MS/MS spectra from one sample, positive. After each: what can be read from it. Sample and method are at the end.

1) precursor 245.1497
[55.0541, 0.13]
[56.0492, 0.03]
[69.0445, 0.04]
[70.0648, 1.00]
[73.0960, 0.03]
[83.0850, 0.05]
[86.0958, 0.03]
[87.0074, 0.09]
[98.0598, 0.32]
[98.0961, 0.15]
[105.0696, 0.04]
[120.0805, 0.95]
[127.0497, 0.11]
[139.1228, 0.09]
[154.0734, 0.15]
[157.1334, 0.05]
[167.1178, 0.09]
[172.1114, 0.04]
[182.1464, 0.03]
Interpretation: C11H21N2O4+; most likely C11H20N2O4 as [M+H]+. No structure assigned. A better scan would help confirm this. Estimated probability 0.79. RT = 4.6 min

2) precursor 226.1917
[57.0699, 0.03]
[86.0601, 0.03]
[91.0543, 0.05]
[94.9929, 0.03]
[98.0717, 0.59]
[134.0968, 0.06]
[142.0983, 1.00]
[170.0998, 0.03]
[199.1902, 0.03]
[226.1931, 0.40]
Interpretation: Main product ions: 134.0968 C9H12N+, 98.0717 C4H8N3+, 91.0543 C7H7+. Best ion formula, uncertain: C12H24N3O+. RT = 4.6 min

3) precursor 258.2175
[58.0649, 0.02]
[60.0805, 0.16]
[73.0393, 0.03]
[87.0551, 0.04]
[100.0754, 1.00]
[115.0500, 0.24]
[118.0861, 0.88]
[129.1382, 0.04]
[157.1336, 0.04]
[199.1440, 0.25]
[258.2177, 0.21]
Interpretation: Candidate ion formulas, none certain: C13H28N3O2+ (95% of fragment height). Top candidate: [M+H]+ of C13H27N3O2. Losses from the precursor: C3H9N to 199.1440. Fragments with one fitting formula: 118.0861 C5H12NO2+, 115.0500 C4H7N2O2+, 100.0754 C5H10NO+. RT = 4.8 min

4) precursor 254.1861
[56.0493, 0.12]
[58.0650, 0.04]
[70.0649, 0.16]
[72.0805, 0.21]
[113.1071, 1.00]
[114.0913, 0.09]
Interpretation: Peaks explained: 114.0913 C6H12NO+, 113.1071 C6H13N2+, 72.0805 C4H10N+, 70.0649 C4H8N+, 58.0650 C3H8N+, 56.0493 C3H6N+. Best ion formula, uncertain: C13H24N3O2+. Estimated probability 0.58. RT = 4.9 min

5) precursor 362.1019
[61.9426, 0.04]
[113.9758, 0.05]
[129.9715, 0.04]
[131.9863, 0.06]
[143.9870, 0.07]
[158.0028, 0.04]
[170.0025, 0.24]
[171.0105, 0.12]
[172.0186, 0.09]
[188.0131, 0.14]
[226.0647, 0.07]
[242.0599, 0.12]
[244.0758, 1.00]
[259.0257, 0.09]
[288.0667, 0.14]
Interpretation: Candidate ion formulas, none certain: C13H20N3O7S+ (96% of fragment height). RT = 5.0 min

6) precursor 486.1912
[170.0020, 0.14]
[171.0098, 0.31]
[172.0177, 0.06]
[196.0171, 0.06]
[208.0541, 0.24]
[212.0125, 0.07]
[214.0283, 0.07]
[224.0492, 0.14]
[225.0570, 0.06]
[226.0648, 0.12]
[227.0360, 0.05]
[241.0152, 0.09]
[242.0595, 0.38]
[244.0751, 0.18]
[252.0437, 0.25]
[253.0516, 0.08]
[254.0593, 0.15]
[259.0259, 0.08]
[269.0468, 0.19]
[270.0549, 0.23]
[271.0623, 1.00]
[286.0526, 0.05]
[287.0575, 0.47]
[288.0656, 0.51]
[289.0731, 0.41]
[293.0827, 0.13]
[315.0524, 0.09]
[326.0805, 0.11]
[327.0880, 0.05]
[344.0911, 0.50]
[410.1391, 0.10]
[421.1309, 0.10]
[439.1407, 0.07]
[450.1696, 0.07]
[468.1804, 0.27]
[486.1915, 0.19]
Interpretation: Best ion formula, uncertain: C21H32N3O8S+. This ion alone may not settle the call. Estimated probability 0.77. RT = 5.0 min

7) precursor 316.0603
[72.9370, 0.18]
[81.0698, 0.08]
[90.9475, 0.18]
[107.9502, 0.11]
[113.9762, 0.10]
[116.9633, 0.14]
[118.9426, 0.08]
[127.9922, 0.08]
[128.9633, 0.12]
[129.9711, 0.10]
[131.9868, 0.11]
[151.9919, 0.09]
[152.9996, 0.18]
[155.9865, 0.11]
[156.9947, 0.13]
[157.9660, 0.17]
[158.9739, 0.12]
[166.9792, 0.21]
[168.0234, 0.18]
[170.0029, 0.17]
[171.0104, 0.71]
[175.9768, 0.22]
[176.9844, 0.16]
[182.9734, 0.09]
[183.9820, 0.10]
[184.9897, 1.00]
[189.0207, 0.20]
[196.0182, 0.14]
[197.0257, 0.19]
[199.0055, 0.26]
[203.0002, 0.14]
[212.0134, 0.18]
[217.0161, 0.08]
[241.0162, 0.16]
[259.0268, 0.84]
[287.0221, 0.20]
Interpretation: Likely iron adduct ion: FeC12H20O6+. Estimated probability 0.89. RT = 5.0 min

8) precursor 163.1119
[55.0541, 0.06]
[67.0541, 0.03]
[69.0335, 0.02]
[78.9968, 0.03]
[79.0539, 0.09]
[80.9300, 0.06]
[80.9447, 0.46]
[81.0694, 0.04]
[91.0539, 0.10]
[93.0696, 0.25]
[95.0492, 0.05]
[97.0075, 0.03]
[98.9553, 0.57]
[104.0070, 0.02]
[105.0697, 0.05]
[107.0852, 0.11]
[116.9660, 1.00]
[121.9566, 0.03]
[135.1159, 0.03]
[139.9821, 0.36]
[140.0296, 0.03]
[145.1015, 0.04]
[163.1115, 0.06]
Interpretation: Best ion formula, uncertain: C11H15O+. Much of the strong signal is not assigned to this ion. RT = 5.0 min

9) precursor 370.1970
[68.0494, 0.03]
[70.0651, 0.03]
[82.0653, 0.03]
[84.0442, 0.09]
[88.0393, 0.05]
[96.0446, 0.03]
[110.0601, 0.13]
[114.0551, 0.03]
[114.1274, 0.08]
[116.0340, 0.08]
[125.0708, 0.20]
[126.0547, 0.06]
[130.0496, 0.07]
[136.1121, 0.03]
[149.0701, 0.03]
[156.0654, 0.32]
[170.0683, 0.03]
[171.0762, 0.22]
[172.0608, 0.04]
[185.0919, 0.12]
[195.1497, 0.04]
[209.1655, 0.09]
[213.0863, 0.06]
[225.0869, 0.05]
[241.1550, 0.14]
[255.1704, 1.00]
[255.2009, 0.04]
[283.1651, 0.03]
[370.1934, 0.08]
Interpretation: Candidate ion formulas, none certain: C17H28N3O6+ (90% of fragment height). Top candidate: [M+H]+ of C17H27N3O6. Losses from the precursor: C5H7NO3 to 241.1550. Fragments with one fitting formula: 171.0762 C7H11N2O3+, 156.0654 C7H10NO3+, 125.0708 C6H9N2O+. RT = 5.1 min

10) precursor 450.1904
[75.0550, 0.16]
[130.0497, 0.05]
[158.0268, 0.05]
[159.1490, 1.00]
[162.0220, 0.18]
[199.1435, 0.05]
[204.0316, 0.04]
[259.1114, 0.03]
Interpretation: Candidate ion formulas, none certain: C18H32N3O8S+ (100% of fragment height). Top candidate: [M+H]+ of C18H31N3O8S. Fragments with one fitting formula: 159.1490 C8H19N2O+, 75.0550 C2H7N2O+. RT = 5.2 min

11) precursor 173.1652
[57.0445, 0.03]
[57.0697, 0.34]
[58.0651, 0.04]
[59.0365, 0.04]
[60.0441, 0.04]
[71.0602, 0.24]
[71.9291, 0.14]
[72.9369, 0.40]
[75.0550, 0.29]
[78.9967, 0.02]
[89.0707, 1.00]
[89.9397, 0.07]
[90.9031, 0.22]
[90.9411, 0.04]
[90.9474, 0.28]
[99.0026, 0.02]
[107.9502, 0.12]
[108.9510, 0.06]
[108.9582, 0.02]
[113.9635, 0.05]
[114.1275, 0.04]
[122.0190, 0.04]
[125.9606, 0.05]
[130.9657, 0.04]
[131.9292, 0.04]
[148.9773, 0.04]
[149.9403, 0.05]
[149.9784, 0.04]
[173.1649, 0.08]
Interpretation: Fragments: 89.0707 C3H9N2O+, 57.0697 C4H9+. Best ion formula, uncertain: C9H21N2O+. Estimated probability 0.66. RT = 5.2 min

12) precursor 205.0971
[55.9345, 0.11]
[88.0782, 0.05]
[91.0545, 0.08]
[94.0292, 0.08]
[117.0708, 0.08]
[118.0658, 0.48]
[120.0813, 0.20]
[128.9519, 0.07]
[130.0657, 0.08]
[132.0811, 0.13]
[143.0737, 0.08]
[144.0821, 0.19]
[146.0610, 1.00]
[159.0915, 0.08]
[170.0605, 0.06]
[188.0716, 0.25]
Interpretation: Ion formula C11H13N2O2+; adduct and structure open. A better scan would help confirm this. RT = 5.3 min

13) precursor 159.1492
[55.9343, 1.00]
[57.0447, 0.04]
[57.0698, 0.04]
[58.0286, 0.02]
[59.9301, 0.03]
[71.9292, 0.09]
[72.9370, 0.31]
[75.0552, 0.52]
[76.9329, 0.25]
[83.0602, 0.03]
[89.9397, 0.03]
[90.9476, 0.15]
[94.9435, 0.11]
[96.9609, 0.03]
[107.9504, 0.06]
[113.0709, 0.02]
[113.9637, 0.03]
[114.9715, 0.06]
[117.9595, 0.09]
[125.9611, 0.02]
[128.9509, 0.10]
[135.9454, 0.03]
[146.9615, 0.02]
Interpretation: Main product ions: 75.0552 C2H7N2O+, 57.0698 C4H9+. C8H19N2O+; most likely C8H18N2O as [M+H]+. No structure assigned. Much of the strong signal is not assigned to this ion. RT = 5.3 min

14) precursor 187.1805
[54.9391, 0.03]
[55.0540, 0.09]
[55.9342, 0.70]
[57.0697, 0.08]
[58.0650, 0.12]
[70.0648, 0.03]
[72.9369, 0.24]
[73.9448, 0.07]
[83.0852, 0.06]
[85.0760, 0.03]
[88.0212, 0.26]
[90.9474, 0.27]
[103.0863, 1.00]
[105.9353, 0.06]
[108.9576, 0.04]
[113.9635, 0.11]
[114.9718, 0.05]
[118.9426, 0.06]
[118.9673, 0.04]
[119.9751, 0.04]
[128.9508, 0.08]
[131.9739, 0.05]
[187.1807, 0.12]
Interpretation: Peaks explained: 103.0863 C4H11N2O+, 58.0650 C3H8N+. C10H23N2O+; most likely C10H22N2O as [M+H]+. No structure assigned. Much of the strong signal is not assigned to this ion. RT = 5.6 min

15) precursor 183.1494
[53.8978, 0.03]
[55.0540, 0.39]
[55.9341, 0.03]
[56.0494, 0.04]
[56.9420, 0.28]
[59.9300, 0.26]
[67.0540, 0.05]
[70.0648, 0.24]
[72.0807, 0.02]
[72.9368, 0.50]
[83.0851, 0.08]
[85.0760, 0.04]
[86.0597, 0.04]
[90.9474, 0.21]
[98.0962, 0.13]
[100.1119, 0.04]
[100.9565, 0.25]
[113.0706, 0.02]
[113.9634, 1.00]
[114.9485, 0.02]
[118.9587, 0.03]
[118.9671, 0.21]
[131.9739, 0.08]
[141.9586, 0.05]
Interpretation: Best ion formula, uncertain: C10H19N2O+. This ion alone may not settle the call. Much of the strong signal is not assigned to this ion. RT = 5.7 min

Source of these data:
Species: Amycolatopsis japonicum
Mass spectrometer: Orbitrap ID-X
Preparation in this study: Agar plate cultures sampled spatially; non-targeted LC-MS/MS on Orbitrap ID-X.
Sample: genotype: EDDS gene deletion mutant; setting: agar plate
Data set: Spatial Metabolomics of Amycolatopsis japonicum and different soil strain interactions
Keywords: Amycolatopsis japonicum, Soil bacteria, Metabolic interaction
